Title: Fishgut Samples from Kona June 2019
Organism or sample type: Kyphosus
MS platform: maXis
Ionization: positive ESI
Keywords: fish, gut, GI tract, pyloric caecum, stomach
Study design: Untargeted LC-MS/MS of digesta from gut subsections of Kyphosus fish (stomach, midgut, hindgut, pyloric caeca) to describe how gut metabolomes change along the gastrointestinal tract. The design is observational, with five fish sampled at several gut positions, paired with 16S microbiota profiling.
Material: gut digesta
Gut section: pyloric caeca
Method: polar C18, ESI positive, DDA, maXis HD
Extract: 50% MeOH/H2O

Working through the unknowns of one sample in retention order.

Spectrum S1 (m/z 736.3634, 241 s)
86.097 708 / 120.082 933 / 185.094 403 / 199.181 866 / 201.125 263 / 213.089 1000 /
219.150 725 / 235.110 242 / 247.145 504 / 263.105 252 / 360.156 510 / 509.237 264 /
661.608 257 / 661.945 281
By mass alone: 86.097 C5H12N+. No confident formula. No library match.

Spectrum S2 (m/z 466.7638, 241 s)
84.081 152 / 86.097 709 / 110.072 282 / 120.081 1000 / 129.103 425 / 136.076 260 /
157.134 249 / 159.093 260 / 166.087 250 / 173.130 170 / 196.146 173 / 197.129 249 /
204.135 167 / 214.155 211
By mass alone: 159.093 C10H11N2+, 86.097 C5H12N+, 84.081 C5H10N+. No confident formula. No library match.

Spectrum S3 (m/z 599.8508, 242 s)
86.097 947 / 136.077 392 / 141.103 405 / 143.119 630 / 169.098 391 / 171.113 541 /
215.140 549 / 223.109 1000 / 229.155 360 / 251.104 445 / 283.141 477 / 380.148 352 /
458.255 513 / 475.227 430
By mass alone: 86.097 C5H12N+. No confident formula. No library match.
